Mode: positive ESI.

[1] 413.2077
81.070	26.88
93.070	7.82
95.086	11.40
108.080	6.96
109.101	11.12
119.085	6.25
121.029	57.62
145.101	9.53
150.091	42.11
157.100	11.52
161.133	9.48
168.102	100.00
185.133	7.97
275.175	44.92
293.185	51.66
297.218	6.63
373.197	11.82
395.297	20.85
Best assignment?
Composition C23H29N2O5+; not identified further. This scan alone may not settle the call. Retention 263 s.
Fragment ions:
m/z 81.070 C6H9+
m/z 93.070 C7H9+
m/z 95.086 C7H11+
m/z 108.080 C7H10N+
m/z 109.101 C8H13+
m/z 119.085 C9H11+
m/z 121.029 C7H5O2+
m/z 145.101 C11H13+
m/z 150.091 C9H12NO+
m/z 157.100 C12H13+
m/z 161.133 C12H17+
m/z 168.102 C9H14NO2+
m/z 185.133 C14H17+
m/z 275.175 C16H23N2O2+ (loss of C7H6O3)
m/z 293.185 C16H25N2O3+ (loss of C7H4O2)

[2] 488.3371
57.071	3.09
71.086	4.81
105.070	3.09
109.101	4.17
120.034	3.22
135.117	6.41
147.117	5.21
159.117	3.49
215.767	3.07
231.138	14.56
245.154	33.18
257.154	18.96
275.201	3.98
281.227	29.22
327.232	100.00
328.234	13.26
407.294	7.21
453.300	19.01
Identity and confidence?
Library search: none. Ranked ion formulas (unconfirmed): C29H46NO5+ (score 0.84, explains 86%). If C29H46NO5+: assigned ions: 453.300 C29H41O4+, 407.294 C28H39O2+, 327.232 C22H31O2+, 281.227 C21H29+, 257.154 C17H21O2+, 245.154 C16H21O2+, 231.138 C15H19O2+, 147.117 C11H15+, 135.117 C10H15+, 109.101 C8H13+, 71.086 C5H11+. Precursor loses H2O + NH3 to 453.300. Retention 415 s.

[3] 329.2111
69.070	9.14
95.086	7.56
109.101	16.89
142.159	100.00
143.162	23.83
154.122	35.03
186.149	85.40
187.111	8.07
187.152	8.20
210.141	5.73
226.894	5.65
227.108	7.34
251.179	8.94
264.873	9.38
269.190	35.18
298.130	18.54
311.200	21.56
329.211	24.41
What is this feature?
C21H29O3+; most likely C21H28O3 as [M+H]+. No structure assigned. Some main peaks are unassigned, so the spectrum may be mixed. Retention 304 s.

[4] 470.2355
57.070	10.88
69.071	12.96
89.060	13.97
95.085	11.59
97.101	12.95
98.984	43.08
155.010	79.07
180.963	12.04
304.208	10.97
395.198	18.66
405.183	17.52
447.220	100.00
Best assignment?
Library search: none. Formula: undetermined. Low-mass fragments fit 97.101 C7H13+, 95.085 C7H11+, 89.060 C4H9O2+, 69.071 C5H9+, 57.070 C4H9+. Retention 409 s.

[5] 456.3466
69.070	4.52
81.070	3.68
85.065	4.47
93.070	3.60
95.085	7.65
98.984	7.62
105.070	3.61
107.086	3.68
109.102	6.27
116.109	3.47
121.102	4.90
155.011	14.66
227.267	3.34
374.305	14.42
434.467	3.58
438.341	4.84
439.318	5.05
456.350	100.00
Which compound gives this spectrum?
Best ion formula, uncertain: C29H46NO3+. This scan alone may not settle the call. Retention 369 s.
Fragment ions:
m/z 69.070 C5H9+
m/z 81.070 C6H9+
m/z 85.065 C5H9O+
m/z 93.070 C7H9+
m/z 95.085 C7H11+
m/z 105.070 C8H9+
m/z 107.086 C8H11+
m/z 109.102 C8H13+
m/z 121.102 C9H13+
m/z 374.305 C24H40NO2+ (loss of C5H6O)
m/z 456.350 precursor

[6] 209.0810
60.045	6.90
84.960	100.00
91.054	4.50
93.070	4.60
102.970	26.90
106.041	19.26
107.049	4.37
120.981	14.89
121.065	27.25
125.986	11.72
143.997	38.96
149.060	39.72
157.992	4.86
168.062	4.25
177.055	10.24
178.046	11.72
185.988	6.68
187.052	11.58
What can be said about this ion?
Best ion formula, uncertain: C11H13O4+. This spectrum alone may not be enough to confirm it. Some main peaks are unassigned, so the spectrum may be mixed. Retention 256 s.

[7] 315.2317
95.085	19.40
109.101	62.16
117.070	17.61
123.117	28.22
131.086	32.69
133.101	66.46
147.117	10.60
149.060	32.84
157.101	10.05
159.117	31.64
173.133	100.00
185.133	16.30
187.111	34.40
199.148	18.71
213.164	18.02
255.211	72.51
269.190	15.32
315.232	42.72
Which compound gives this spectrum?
C21H31O2+; most likely C21H30O2 as [M+H]+. No structure assigned. Retention 399 s.
Fragment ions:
m/z 95.085 C7H11+
m/z 109.101 C8H13+
m/z 117.070 C9H9+ (loss of C12H22O2)
m/z 123.117 C9H15+ (loss of C12H16O2)
m/z 131.086 C10H11+ (loss of C11H20O2)
m/z 133.101 C10H13+ (loss of C11H18O2)
m/z 147.117 C11H15+ (loss of C10H16O2)
m/z 149.060 C9H9O2+ (loss of C12H22)
m/z 157.101 C12H13+ (loss of C9H18O2)
m/z 159.117 C12H15+ (loss of C9H16O2)
m/z 173.133 C13H17+ (loss of C8H14O2)
m/z 185.133 C14H17+ (loss of C7H14O2)
m/z 187.111 C13H15O+ (loss of C8H16O)
m/z 199.148 C15H19+ (loss of C6H12O2)
m/z 213.164 C16H21+ (loss of C5H10O2)
m/z 255.211 C19H27+ (loss of C2H4O2)
m/z 269.190 C19H25O+ (loss of C2H6O)
m/z 315.232 precursor
Ranked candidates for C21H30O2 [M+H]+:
Methyl dehydroabietate, COC(=O)C1(C)CCCC2(C)c3ccc(C(C)C)cc3CCC12, p=0.41
Cc1cc2c(cc1C(C)C)CCC1C(C)(C(=O)O)CCCC21C, p=0.03
not listed, p=0.56

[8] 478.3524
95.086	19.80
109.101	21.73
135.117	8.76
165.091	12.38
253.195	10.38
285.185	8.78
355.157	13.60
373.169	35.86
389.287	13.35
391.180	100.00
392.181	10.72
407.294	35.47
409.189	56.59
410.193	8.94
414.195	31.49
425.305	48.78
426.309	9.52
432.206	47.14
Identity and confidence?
Best ion formula, uncertain: C28H48NO5+. Another ion of the same compound would help confirm this. Some main peaks are unassigned, so the spectrum may be mixed. Retention 336 s.

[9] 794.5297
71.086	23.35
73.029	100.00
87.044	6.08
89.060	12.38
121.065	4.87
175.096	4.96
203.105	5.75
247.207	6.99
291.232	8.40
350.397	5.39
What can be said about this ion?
C40H76NO14+; most likely C40H72O14 as [M+NH4]+. No structure assigned. Retention 426 s.
Fragment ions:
m/z 71.086 C5H11+
m/z 73.029 C3H5O2+
m/z 87.044 C4H7O2+
m/z 89.060 C4H9O2+
m/z 121.065 C8H9O+
m/z 175.096 C8H15O4+
m/z 247.207 C17H27O+
m/z 291.232 C19H31O2+
Ranked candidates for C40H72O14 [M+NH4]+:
CCCCCCCCCc1ccc(OCCOCCOCCOCCOCCOCCOCCOCCOCCOCCOCCOCC(=O)OC)cc1, p=0.12
CCCCCCCCCc1ccc(OCCOCCOCCOCCOCCOCCOCCOCCOCCOCCOCCOCCC(=O)O)cc1, p=0.10
CCCCCCCCCc1ccc(OCCOCCOCCOCCOCCOCCOCCOCCOCCOCCOCCOCCOC=O)cc1 (in silico), p=0.06
not listed, p=0.72

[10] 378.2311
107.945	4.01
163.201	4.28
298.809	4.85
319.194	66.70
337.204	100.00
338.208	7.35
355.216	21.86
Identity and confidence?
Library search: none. Ranked ion formulas (unconfirmed): C21H33ClN3O+ (score 0.25, explains 57%). Retention 389 s.

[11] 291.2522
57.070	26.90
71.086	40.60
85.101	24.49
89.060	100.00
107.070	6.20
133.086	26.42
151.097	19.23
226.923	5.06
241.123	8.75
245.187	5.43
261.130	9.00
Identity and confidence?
[M+H]+ of C16H34O4; a weak lead is 2-[2-(2-decoxyethoxy)ethoxy]ethanol, CCCCCCCCCCOCCOCCOCCO or something close to it. Retention 372 s.
Fragment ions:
m/z 57.070 C4H9+
m/z 71.086 C5H11+
m/z 85.101 C6H13+
m/z 107.070 C4H11O3+ (loss of C12H24O)
m/z 151.097 C6H15O4+ (loss of C10H20)
Ranked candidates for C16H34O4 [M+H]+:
2-[2-(2-decoxyethoxy)ethoxy]ethanol, CCCCCCCCCCOCCOCCOCCO, p=0.53
2-[2-(2-decan-2-yloxyethoxy)ethoxy]ethanol, CCCCCCCCC(C)OCCOCCOCCO, p=0.04
not listed, p=0.43

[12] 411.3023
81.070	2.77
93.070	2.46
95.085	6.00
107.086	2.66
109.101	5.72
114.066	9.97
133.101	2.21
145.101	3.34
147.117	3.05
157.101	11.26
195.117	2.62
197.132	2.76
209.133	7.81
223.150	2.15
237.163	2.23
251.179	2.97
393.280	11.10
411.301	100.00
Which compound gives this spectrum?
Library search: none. Formula: undetermined. Low-mass fragments fit 157.101 C12H13+, 147.117 C11H15+, 145.101 C11H13+, 133.101 C10H13+, 114.066 C4H8N3O+, 109.101 C8H13+, 107.086 C8H11+, 95.085 C7H11+, 93.070 C7H9+, 81.070 C6H9+. Retention 286 s.

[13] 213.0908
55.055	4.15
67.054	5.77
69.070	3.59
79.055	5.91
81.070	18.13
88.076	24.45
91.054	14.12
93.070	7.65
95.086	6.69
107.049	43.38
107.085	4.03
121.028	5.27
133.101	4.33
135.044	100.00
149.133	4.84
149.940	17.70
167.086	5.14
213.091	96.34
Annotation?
[M+H]+ of C14H12O2; best candidate, uncertain: Pinosylvin, Oc1cc(O)cc(C=Cc2ccccc2)c1. Retention 279 s.
Fragment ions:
m/z 55.055 C4H7+ (loss of C10H6O2)
m/z 67.054 C5H7+ (loss of C9H6O2)
m/z 79.055 C6H7+ (loss of C8H6O2)
m/z 81.070 C6H9+ (loss of C8H4O2)
m/z 91.054 C7H7+ (loss of C7H6O2)
m/z 93.070 C7H9+ (loss of C7H4O2)
m/z 107.049 C7H7O+ (loss of C7H6O)
m/z 121.028 C7H5O2+ (loss of C7H8)
m/z 135.044 C8H7O2+ (loss of C6H6)
m/z 167.086 C13H11+ (loss of CH2O2)
m/z 213.091 precursor
Ranked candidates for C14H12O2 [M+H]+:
Pinosylvin, Oc1cc(O)cc(C=Cc2ccccc2)c1, p=0.56
2-phenyl-2,3-dihydro-1-benzofuran-4-ol, Oc1cccc2c1CC(c1ccccc1)O2, p=0.04
not listed, p=0.40

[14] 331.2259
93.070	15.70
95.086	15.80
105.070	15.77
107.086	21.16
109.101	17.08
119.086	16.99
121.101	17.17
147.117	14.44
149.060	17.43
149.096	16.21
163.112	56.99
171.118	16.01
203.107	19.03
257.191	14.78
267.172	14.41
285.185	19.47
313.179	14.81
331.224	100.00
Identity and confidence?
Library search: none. Ranked ion formulas (unconfirmed): C21H31O3+ (score 0.79, explains 91%). If C21H31O3+: peaks explained: 285.185 C19H25O2+, 257.191 C18H25O+, 203.107 C13H15O2+, 171.118 C13H15+, 163.112 C11H15O+, 149.096 C10H13O+, 149.060 C9H9O2+, 147.117 C11H15+, 121.101 C9H13+, 119.086 C9H11+, 109.101 C8H13+, 107.086 C8H11+, 105.070 C8H9+, 95.086 C7H11+, 93.070 C7H9+. Precursor loses C2H6O to 285.185. Retention 297 s.

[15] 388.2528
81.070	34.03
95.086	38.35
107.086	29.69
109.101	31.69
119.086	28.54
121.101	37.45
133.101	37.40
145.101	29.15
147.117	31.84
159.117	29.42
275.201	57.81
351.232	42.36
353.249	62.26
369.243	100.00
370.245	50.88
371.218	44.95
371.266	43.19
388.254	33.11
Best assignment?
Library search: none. Formula: undetermined. Low-mass fragments fit 159.117 C12H15+, 147.117 C11H15+, 145.101 C11H13+, 133.101 C10H13+, 121.101 C9H13+, 119.086 C9H11+, 109.101 C8H13+, 107.086 C8H11+, 95.086 C7H11+, 81.070 C6H9+. Retention 285 s.

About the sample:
Sample origin: Rattus norvegicus
Instrument: maXis
Method: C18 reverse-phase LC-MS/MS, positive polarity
Material: feces
Project: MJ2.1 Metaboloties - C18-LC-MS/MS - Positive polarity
